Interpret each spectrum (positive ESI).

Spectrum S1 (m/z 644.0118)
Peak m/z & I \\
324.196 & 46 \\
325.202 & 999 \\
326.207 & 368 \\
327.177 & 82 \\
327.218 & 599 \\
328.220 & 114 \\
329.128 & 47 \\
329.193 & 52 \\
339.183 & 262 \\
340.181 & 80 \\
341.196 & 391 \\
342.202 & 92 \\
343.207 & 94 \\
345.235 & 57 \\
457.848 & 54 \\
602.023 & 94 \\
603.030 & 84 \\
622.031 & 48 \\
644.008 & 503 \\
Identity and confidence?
Reads as inorganic or metal-containing ion. A better scan would help confirm this. tR 3 s.

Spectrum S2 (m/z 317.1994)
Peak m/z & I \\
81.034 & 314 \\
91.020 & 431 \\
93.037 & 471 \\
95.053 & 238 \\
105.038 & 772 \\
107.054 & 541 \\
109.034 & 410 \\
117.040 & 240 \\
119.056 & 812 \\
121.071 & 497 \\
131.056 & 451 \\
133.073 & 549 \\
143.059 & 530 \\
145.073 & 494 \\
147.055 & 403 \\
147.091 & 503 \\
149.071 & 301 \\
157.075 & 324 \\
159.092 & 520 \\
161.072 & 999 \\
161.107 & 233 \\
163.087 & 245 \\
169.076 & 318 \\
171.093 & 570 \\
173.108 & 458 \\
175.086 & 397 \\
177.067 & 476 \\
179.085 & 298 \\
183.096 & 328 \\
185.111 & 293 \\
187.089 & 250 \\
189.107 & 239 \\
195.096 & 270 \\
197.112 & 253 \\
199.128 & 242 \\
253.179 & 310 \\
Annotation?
By mass alone: 169.076 C11H9N2+, 161.107 C10H13N2+, 159.092 C10H11N2+, 81.034 C5H5O+. Often a marker: 159.092 (tryptophan immonium); isomers are possible. tR 3 s.

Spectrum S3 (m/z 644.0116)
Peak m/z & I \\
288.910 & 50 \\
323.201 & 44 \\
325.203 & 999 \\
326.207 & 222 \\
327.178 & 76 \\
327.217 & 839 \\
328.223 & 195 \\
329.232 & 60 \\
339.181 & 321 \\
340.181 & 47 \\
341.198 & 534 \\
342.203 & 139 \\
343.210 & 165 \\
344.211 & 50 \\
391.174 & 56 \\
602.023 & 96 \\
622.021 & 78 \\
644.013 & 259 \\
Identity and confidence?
Reads as inorganic or metal-containing ion. A better scan would help confirm this. tR 4 s.

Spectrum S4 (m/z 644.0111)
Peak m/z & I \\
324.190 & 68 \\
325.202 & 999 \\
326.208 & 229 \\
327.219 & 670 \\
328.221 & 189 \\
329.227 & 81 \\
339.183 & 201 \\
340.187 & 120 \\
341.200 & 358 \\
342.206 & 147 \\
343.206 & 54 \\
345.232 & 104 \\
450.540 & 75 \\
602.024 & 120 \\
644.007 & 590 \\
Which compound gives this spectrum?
Reads as inorganic or metal-containing ion. A better scan would help confirm this. tR 6 s.

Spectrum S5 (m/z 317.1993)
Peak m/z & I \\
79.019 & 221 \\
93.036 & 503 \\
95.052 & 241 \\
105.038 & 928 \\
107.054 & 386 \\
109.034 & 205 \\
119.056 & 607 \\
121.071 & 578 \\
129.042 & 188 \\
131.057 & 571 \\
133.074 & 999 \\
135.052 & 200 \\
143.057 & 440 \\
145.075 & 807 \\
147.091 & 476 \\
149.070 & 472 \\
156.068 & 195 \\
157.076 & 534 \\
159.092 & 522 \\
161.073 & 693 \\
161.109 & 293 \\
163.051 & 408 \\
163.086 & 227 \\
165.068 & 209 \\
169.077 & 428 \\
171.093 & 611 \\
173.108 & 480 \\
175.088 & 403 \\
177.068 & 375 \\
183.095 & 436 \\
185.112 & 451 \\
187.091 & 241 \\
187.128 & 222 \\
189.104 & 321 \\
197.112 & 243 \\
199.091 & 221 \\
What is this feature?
By mass alone: 159.092 C10H11N2+, 157.076 C10H9N2+. Often a marker: 159.092 (tryptophan immonium); isomers are possible. tR 78 s.

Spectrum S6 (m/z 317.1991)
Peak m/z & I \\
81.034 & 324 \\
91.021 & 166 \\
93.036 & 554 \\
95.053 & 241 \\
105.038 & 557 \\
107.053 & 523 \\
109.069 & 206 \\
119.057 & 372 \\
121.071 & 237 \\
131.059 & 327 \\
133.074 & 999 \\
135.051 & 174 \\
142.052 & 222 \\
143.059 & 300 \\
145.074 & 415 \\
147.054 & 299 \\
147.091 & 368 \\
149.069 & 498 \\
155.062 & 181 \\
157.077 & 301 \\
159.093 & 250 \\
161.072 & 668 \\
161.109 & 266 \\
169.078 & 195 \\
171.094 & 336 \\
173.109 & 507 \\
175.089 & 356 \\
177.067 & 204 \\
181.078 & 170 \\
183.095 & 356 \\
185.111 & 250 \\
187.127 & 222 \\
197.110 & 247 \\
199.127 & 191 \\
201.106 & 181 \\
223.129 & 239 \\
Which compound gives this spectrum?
By mass alone: 157.077 C10H9N2+, 147.091 C9H11N2+, 81.034 C5H5O+. tR 184 s.

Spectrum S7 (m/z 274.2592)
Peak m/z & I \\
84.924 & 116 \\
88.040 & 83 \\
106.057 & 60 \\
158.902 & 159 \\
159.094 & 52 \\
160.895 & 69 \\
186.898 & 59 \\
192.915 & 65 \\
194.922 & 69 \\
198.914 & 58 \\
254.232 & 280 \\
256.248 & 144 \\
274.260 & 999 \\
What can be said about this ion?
Losses from the precursor: H2O to 256.248. tR 236 s.

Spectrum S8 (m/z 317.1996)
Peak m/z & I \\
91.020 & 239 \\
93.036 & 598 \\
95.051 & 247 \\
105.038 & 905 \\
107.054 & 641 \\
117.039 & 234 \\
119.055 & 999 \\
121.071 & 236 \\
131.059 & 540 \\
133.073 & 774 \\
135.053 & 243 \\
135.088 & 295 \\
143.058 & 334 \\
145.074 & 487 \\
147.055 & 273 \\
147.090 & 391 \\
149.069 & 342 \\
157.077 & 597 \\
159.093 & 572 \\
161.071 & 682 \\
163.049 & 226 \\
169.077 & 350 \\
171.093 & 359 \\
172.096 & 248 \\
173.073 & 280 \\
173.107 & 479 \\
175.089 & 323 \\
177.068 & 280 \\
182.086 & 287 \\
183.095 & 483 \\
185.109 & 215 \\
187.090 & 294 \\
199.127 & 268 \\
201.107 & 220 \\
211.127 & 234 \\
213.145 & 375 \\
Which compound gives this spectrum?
By mass alone: 173.107 C11H13N2+. tR 259 s.

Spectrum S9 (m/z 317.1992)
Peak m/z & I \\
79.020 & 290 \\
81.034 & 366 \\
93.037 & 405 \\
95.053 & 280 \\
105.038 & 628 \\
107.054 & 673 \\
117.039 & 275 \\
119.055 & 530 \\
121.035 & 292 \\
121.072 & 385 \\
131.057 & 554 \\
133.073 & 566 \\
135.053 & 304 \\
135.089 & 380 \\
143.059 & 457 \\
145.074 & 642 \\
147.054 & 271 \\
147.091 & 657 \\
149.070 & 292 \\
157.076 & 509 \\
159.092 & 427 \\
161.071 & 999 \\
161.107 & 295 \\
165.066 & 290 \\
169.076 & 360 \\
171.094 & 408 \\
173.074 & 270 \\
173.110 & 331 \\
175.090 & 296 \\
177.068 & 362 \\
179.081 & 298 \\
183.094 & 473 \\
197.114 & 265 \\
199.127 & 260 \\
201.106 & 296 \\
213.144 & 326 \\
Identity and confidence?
By mass alone: 169.076 C11H9N2+, 161.107 C10H13N2+, 159.092 C10H11N2+, 157.076 C10H9N2+, 81.034 C5H5O+. Often a marker: 159.092 (tryptophan immonium); isomers are possible. tR 264 s.

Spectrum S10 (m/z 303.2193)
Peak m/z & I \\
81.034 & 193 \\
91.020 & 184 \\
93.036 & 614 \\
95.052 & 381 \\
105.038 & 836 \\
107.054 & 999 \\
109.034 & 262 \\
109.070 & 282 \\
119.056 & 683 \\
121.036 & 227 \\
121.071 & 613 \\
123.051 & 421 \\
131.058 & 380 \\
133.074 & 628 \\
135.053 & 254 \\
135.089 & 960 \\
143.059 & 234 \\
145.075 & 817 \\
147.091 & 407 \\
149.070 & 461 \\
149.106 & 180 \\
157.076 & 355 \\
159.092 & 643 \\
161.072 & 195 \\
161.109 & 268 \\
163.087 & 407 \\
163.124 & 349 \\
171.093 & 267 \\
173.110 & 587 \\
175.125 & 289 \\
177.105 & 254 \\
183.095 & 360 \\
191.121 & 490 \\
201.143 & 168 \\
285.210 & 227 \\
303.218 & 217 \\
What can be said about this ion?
By mass alone: 163.124 C10H15N2+, 157.076 C10H9N2+, 81.034 C5H5O+. tR 334 s.

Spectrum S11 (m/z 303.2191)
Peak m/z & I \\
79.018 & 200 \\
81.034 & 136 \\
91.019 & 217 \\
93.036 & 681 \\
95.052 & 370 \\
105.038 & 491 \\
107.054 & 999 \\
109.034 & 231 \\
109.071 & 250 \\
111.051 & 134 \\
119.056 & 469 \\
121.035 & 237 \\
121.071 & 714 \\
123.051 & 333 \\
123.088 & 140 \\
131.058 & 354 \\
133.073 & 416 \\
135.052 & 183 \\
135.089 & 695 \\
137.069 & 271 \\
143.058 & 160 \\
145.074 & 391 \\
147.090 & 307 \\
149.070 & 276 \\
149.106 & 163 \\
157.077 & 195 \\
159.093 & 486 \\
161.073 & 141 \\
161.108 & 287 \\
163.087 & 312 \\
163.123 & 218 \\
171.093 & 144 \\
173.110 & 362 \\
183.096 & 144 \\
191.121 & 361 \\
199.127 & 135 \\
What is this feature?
By mass alone: 163.123 C10H15N2+, 161.108 C10H13N2+, 157.077 C10H9N2+, 81.034 C5H5O+, 79.018 C5H3O+. tR 335 s.

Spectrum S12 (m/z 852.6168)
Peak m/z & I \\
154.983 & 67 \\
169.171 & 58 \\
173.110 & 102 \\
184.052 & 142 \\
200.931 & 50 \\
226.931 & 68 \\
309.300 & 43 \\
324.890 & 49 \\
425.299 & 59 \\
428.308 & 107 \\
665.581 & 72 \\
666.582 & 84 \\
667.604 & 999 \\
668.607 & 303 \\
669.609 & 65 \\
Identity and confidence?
Ion formula probably C48H87NO9P+. tR 426 s.

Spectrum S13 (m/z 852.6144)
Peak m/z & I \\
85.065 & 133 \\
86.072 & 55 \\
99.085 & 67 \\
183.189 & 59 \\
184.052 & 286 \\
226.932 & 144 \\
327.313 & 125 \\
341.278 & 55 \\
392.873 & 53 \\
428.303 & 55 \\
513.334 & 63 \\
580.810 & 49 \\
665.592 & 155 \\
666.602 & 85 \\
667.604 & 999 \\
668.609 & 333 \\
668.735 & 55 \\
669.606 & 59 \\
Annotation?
Ion formula probably C48H87NO9P+. tR 431 s.

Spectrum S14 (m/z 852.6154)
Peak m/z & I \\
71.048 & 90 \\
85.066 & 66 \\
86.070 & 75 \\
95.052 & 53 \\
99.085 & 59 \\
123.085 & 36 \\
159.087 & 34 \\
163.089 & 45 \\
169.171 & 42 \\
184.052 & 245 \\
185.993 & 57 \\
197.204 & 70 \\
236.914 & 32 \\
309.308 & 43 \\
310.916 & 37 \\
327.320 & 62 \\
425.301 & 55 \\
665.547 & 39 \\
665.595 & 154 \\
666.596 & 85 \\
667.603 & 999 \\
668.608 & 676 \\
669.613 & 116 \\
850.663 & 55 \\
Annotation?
Ion formula probably C48H87NO9P+. tR 463 s.

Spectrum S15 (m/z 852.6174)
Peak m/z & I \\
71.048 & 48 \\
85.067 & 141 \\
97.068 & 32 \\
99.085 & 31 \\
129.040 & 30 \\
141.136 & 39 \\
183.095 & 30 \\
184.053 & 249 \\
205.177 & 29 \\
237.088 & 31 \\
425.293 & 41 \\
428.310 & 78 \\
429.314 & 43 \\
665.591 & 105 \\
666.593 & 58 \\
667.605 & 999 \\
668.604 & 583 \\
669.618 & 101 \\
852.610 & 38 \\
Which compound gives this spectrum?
Ion formula probably C48H87NO9P+. tR 465 s.

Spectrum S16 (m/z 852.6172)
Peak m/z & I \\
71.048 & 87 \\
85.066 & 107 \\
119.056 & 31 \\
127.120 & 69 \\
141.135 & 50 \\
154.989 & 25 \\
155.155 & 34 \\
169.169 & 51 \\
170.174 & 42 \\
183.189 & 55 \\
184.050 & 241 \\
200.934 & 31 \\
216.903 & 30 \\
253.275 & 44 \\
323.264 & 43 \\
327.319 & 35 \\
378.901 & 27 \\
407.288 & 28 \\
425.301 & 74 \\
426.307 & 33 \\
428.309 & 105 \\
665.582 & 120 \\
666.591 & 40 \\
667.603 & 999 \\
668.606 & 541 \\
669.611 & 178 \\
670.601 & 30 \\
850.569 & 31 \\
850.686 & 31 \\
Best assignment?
Ion formula probably C48H87NO9P+. tR 466 s.

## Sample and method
Source: Sarcophyton glaucum
MS platform: maXis
Study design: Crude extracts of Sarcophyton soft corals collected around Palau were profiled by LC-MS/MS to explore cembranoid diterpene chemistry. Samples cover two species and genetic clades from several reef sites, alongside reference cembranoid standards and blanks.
Strain: S. glaucum clade F
Setting: KB Channel
Latitude and longitude as deposited: 7.31 N, 134.52 E
Material: soft coral crude extract
Method: C18 reverse phase, ESI positive, maXis
Extract: dichloromethane-methanol (1:1)
Data set: Sarcophyton coral samples from Palau
